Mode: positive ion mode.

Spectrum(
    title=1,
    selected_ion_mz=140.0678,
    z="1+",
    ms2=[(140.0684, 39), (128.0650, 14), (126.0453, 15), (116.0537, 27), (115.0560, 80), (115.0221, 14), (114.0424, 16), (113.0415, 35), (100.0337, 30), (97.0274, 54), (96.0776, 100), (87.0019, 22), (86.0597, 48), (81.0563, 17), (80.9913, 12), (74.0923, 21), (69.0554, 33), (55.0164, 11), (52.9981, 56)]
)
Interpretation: Tentative composition C5H11NNaO2+. This scan alone may not settle the call. Retention time: 80 s.

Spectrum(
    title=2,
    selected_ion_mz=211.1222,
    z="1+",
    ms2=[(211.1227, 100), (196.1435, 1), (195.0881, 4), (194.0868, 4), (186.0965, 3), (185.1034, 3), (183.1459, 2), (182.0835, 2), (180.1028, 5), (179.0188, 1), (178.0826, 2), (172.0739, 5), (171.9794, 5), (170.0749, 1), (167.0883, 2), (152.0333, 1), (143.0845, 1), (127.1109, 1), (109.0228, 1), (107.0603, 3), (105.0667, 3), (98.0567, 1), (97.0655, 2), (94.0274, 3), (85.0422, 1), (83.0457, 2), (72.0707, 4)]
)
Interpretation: Tentative composition C14H15N2+. This scan alone may not settle the call. Retention time: 80 s.

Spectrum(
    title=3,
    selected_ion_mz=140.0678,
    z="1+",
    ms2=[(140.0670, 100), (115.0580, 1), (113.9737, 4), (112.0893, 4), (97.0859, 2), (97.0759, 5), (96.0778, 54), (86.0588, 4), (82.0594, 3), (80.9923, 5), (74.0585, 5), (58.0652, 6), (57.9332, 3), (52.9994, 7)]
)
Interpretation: C5H11NNaO2+; most likely C5H11NO2 as [M+Na]+. No structure assigned. Estimated probability 0.80. Retention time: 82 s.
Annotated peaks: 140.0670: precursor; 96.0778: C4H11NNa+ (loss of CO2); 86.0588: C4H8NO+ (loss of CH3NaO); 74.0585: C3H8NO+ (loss of C2H3NaO); 58.0652: C3H8N+ (loss of C2H3NaO2); 52.9994: CH2NaO+ (loss of C4H9NO)

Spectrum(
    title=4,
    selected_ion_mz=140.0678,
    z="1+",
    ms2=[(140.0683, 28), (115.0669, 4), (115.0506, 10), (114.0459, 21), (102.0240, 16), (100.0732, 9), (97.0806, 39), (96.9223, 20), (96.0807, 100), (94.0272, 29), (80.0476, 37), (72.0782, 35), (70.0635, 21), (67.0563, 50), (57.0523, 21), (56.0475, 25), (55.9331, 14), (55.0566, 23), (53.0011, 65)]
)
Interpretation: Tentative composition C5H11NNaO2+. This scan alone may not settle the call. Retention time: 82 s.

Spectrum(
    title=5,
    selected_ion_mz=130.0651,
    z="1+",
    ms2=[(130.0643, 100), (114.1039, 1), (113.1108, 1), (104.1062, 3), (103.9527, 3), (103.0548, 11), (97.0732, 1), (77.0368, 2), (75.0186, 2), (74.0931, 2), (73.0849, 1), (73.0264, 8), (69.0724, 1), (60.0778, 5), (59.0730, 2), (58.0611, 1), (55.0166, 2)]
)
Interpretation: The ion is C9H8N+. This scan alone may not settle the call. Retention time: 85 s.

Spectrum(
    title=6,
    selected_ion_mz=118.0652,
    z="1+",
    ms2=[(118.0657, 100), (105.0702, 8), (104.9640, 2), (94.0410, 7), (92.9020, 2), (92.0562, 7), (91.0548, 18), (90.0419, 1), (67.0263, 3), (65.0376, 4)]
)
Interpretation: The ion is C8H8N+. Retention time: 86 s.

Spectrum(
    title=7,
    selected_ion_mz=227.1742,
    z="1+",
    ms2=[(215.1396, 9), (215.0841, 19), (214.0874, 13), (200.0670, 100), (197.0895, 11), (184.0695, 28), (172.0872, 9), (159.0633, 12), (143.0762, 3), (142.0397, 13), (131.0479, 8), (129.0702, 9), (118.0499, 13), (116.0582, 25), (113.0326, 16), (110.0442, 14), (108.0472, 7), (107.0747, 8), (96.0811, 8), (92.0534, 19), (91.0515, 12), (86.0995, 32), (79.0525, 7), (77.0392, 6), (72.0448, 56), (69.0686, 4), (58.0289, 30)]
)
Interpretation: Tentative composition C12H23N2O2+. This scan alone may not settle the call. Some main peaks are unassigned, so the spectrum may be mixed. Retention time: 87 s.

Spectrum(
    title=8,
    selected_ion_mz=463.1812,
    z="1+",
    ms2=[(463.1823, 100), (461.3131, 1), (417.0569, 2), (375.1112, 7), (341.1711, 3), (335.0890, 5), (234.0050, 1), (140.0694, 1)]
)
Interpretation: Ranked ion formulas (unconfirmed): C21H27N4O8+, score 0.09. Retention time: 90 s.

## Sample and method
Sample origin: Antarctic bacteria
Acquired on: Agilent QTOF
Preparation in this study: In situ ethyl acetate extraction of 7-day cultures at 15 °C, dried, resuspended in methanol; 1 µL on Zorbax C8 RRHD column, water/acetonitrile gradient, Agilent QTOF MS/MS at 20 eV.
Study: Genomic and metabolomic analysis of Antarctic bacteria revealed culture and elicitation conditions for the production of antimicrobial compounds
